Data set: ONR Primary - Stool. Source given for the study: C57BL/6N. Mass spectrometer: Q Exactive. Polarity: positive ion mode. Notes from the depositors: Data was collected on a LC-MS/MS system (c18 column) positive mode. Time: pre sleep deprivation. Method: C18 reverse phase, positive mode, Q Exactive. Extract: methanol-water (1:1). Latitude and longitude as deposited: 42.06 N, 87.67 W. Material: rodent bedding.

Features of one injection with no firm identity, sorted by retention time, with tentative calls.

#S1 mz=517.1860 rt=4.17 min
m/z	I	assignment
107.0491	9	C7H7O+
119.0491	9	C8H7O+
145.0283	3
147.0440	100	C9H7O2+
148.0474	5
177.0546	17	C10H9O3+
178.0577	10
321.1123	9	C20H17O4+
353.1373	9	C21H21O5+
354.2319	5
Assignment: Tentative composition C30H29O8+. A better scan would help confirm this. (p = 0.80)

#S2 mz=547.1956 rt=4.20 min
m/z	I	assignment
107.0492	8	C7H7O+
119.0492	9	C8H7O+
137.0598	11	C8H9O2+
147.0440	100	C9H7O2+
148.0475	7
167.0704	10	C9H11O3+
177.0546	5	C10H9O3+
229.0859	4	C14H13O3+
231.1013	6	C14H15O3+
291.1008	6	C19H15O3+
319.0971	4
337.1057	3
351.1229	5	C21H19O5+
368.1237	4
383.1489	30	C22H23O6+
384.1520	4
Assignment: Likely formula C31H30O9 ([M+H]+, ion C31H31O9+). (p = 0.74)

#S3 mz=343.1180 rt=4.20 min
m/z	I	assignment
119.0489	9	C8H7O+
133.0284	37	C8H5O2+
137.0597	65	C8H9O2+
143.0488	10	C10H7O+
144.1389	38
147.0439	57	C9H7O2+
149.0600	24	C9H9O2+
151.0394	33	C8H7O3+
161.0595	10	C10H9O2+
173.0598	21	C11H9O2+
175.0378	14
175.0750	23	C11H11O2+
177.0544	21	C10H9O3+
181.0496	49	C9H9O4+
201.0543	79	C12H9O3+
205.0647	21	C15H9O+
219.0650	25	C12H11O4+
222.0677	9
233.0602	35	C16H9O2+
237.0905	45	C16H13O2+
250.0628	21	C16H10O3+•
265.0856	100	C17H13O3+ (loss of C2H6O3)
266.0901	11
278.0562	17	C17H10O4+•
282.0867	11
283.0966	22	C17H15O4+ (loss of C2H4O2)
292.0724	19	C18H12O4+•
293.0797	80	C18H13O4+ (loss of CH6O2)
297.0767	14	C17H13O5+ (loss of C2H6O)
297.1104	28
307.0952	89	C19H15O4+ (loss of 2 H2O)
308.0992	10
310.0823	22	C18H14O5+•
311.0899	20
325.1071	88	C19H17O5+ (loss of H2O)
343.1173	50	C19H19O6+ precursor
Assignment: [M+H]+ of C19H18O6; a weak lead is Decarboxylated 8,5'-diferulic acid, COc1cc(C=Cc2cc(C=CC(=O)O)cc(OC)c2O)ccc1O or something close to it. (p = 0.54).
Possible structures for C19H18O6 [M+H]+ (probability): 0.08 Decarboxylated 8,5'-diferulic acid, COc1cc(C=Cc2cc(C=CC(=O)O)cc(OC)c2O)ccc1O | 0.08 COc1cc(C=Cc2cc(O)c(OC)cc2C=CC(=O)O)ccc1O | 0.84 none of these

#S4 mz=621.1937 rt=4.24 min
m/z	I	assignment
137.0594	21	C8H9O2+
138.0623	4
145.0282	19	C9H5O2+
147.0441	22	C9H7O2+
151.0386	5	C8H7O3+
161.0595	3
169.0256	4
177.0542	40	C10H9O3+
178.0581	15
186.0285	4
189.0521	39	C9H10NaO3+
201.0541	18	C12H9O3+
202.0575	4
205.0470	100	C9H10NaO4+
213.0536	4	C13H9O3+
230.0554	28	C11H11NaO4+•
231.0621	4	C11H12NaO4+
233.0785	16	C11H14NaO4+
250.0808	73	C11H15NaO5+•
250.1069	3
251.0884	21	C11H16NaO5+
291.0601	4
305.0791	7	C17H14NaO4+
306.0834	15
325.1054	3
335.0876	5	C18H16NaO5+
337.1081	21	C20H17O5+
338.1097	20	C27H14+•
388.7033	3
393.0945	40	C20H18NaO7+
410.1350	4
424.1142	4
476.3022	3
507.3741	3
604.1988	3
621.1943	46	C31H34NaO12+ precursor
Assignment: Likely formula C31H34O12 ([M+Na]+, ion C31H34NaO12+). (p = 0.89).
Possible structures for C31H34O12 [M+Na]+ (probability): 0.12 COc1cc(C(O)C(CO)Oc2c(OC)cc(C3Oc4c(O)cc(C=CC=O)cc4C3CO)cc2OC)cc(OC)c1O (in silico) | 0.03 COc1cc(C(O)C(CO)Oc2c(OC)cc(C3Oc4c(OC)cc(C=CC(=O)O)cc4C3CO)cc2OC)ccc1O (in silico) | 0.85 none of these

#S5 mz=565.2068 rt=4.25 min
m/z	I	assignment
105.0694	7	C8H9+
107.0489	18	C7H7O+
131.0490	6	C9H7O+
133.0647	98	C9H9O+
137.0594	22	C8H9O2+
147.0442	34	C9H7O2+
151.0387	16	C8H7O3+
157.0647	17	C11H9O+
161.0592	31	C10H9O2+
167.0706	51	C9H11O3+
173.0596	6	C11H9O2+
175.0390	23	C10H7O3+
177.0544	16	C10H9O3+
180.0779	8
181.0494	20	C9H9O4+
181.0859	8	C10H13O3+
191.0690	17
193.0856	21	C11H13O3+
201.0538	15	C12H9O3+
207.0646	9	C11H11O4+
209.0804	8	C11H13O4+
223.0600	52	C11H11O5+
233.0808	7	C13H13O4+
245.0810	8	C14H13O4+
264.0757	6
265.0846	9
277.0854	22	C18H13O3+
292.0722	19	C18H12O4+•
293.0809	15	C18H13O4+
309.0761	8	C18H13O5+
310.0826	49	C18H14O5+•
311.0887	9
325.1069	100	C19H17O5+
326.1118	6
337.1065	26	C20H17O5+
355.1178	24	C20H19O6+
Assignment: Tentative composition C31H33O10+. A better scan would help confirm this. (p = 0.65)

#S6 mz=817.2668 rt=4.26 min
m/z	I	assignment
137.0600	3
145.0281	15	C9H5O2+
147.0446	18	C9H7O2+
175.0368	4	C8H8NaO3+
177.0544	79	C10H9O3+
205.0470	100	C9H10NaO4+
215.1434	6	C15H19O+
245.0802	3
265.1539	15
429.1523	10	C21H26NaO8+
441.2029	4
715.2466	4
Assignment: Tentative composition C41H46NaO16+. (p = 0.61)

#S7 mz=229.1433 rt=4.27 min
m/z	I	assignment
57.0339	12	C3H5O+
59.0496	4	C3H7O+
67.0545	60	C5H7+
69.0701	3
79.0543	9	C6H7+
81.0701	11	C6H9+
83.0858	3
91.0541	40	C7H7+
93.0699	4
95.0854	7	C7H11+
105.0333	8	C7H5O+
105.0698	23	C8H9+
107.0493	9	C7H7O+
107.0854	15	C8H11+
109.1012	93	C8H13+
117.0697	4
119.0855	15	C9H11+
127.0392	4	C6H7O3+
128.0617	10	C10H8+•
129.0699	22	C10H9+
131.0856	8	C10H11+ (loss of C2H10O4)
135.0440	100
143.0854	34	C11H11+ (loss of CH10O4)
149.0597	57	C9H9O2+ (loss of C3H12O2)
155.1071	7	C9H15O2+ (loss of C3H6O2)
157.0648	22
157.1016	10	C12H13+ (loss of H8O4)
159.0807	9	C11H11O+ (loss of CH10O3)
168.0937	8
173.0592	16
173.1172	28	C9H17O3+ (loss of C3H4O)
183.1167	20
187.0755	19
201.1272	4
211.1116	41
229.1437	27	C12H21O4+ precursor
Assignment: Tentative composition C12H21O4+. (p = 0.77)

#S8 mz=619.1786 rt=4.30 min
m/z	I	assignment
57.9155	3
137.0598	37	C8H9O2+
141.0364	5
145.0283	27	C9H5O2+
147.0438	30	C9H7O2+
177.0547	100	C10H9O3+
178.0582	8
201.0542	57	C12H9O3+
290.0578	9
305.0804	52	C19H13O4+
307.0962	5	C19H15O4+
325.1070	21	C19H17O5+
332.0944	5
337.1063	94	C20H17O5+
355.1154	6	C18H20NaO6+
405.8874	5
424.1137	20
619.1777	21	C31H32NaO12+ precursor
Assignment: Tentative composition C31H32NaO12+. Another ion of the same compound would help confirm this. (p = 0.89)

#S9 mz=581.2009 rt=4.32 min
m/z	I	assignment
55.0184	5	C3H3O+
65.0390	5	C5H5+
107.0492	4
111.0443	13	C6H7O2+
121.0287	12	C7H5O2+
125.0602	13	C7H9O2+
137.0602	9	C8H9O2+
147.0443	18	C9H7O2+
151.0390	44	C8H7O3+
153.0546	100	C8H9O3+
167.0705	15	C9H11O3+
178.0620	3
181.0499	8	C9H9O4+
196.0727	4
207.0806	3
235.0762	4
245.0820	15
252.0786	7
267.1024	10	C17H15O3+
292.0734	3
295.0950	16
307.0961	3
323.0913	83	C19H15O5+
324.0963	10
337.1053	3
339.1236	3
355.1179	58	C20H19O6+
356.1214	5
367.1187	8	C21H19O6+
Assignment: Tentative composition C31H33O11+. (p = 0.79)

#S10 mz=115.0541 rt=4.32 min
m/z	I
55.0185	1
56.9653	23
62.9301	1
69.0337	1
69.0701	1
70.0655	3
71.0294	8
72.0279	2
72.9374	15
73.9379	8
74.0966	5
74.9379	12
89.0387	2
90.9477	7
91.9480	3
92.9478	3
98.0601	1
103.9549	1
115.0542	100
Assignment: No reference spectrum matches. No confident formula. Fragments with one fitting formula: 89.0387 C7H5+.

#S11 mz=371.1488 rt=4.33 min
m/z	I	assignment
91.0541	5	C7H7+
107.0490	9	C7H7O+
119.0490	18	C8H7O+
137.0597	34	C8H9O2+
147.0440	100	C9H7O2+
148.0475	6
151.0388	5	C8H7O3+
151.0751	8	C9H11O2+
159.0808	7	C11H11O+
167.0703	17	C9H11O3+
175.0752	5	C11H11O2+
177.0539	6	C10H9O3+
181.0494	34	C9H9O4+
187.0751	6	C12H11O2+
217.0858	22	C13H13O3+
241.0872	5
247.0963	5	C14H15O4+
249.0899	5
261.0897	7
269.0798	5	C16H13O4+
277.0839	5
293.1159	6
301.1053	8
309.1109	6	C19H17O4+ (loss of C2H6O2)
321.1113	8	C20H17O4+ (loss of CH6O2)
326.1144	5
339.1225	17	C20H19O5+ (loss of CH4O)
353.1383	11	C21H21O5+ (loss of H2O)
Assignment: Tentative composition C21H23O6+. The call may need more than this one scan. (p = 0.74)

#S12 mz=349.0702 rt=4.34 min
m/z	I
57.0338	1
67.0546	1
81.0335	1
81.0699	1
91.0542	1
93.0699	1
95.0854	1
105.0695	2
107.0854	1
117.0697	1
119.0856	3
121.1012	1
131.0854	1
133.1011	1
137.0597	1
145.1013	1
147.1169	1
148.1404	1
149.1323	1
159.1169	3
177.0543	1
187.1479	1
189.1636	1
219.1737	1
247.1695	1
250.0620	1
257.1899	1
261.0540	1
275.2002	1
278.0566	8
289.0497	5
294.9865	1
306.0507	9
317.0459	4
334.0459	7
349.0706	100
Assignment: Tentative composition C20H13O6+.

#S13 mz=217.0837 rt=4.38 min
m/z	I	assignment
69.0703	2	C5H9+
79.0544	2	C6H7+
81.0700	3	C6H9+
91.0543	4	C7H7+
93.0701	3	C7H9+
95.0856	3
105.0700	4	C8H9+
107.0854	2
119.0854	3	C9H11+ (loss of C4H2O3)
121.1008	2
129.0695	13	C10H9+ (loss of C3H4O3)
133.1012	3	C10H13+ (loss of C3O3)
143.0857	3	C11H11+ (loss of C2H2O3)
145.0658	2
147.1170	3
156.0571	24	C11H8O+•
157.0652	13	C11H9O+ (loss of C2H4O2)
157.1015	7
161.0599	4	C10H9O2+ (loss of C3H4O)
161.0974	3
161.1333	2
174.0676	4	C11H10O2+•
175.0757	8	C11H11O2+ (loss of C2H2O)
176.0955	4
183.9763	2
185.0599	7	C12H9O2+ (loss of CH4O)
185.1013	3
187.0744	4	C12H11O2+ (loss of CH2O)
189.0916	11	C12H13O2+ (loss of CO)
189.1649	2
194.1057	2
199.0754	2	C13H11O2+ (loss of H2O)
199.1493	3
202.0628	10	C12H10O3+•
203.0338	2
217.0858	100	C13H13O3+ precursor
Assignment: Likely formula C13H12O3 ([M+H]+, ion C13H13O3+). (p = 0.79)

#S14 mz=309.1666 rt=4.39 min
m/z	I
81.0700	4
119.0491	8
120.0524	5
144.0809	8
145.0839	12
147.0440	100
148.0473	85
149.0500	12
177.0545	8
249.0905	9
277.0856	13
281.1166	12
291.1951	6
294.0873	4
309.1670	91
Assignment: The ion is C15H26NaO5+. A better scan would help confirm this.

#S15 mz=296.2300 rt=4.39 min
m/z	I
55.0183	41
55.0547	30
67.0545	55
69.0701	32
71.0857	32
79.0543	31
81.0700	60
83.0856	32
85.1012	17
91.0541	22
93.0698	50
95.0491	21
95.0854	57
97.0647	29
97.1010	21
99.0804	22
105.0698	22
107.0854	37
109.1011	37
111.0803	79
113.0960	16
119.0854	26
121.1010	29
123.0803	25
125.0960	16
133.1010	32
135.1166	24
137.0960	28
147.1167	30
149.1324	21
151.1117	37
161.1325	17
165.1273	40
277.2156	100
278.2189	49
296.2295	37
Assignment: Tentatively the lipid FA 18:3;O (C18H30O3, [M+H]+). What was isolated is the M+1 isotope of that ion. (p = 0.51)

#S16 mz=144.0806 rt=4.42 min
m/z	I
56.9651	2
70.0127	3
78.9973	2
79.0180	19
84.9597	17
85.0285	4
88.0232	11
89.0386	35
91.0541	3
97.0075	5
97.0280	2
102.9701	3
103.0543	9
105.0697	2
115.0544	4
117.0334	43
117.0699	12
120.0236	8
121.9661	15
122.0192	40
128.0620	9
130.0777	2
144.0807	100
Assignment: Tentative composition C10H10N+.
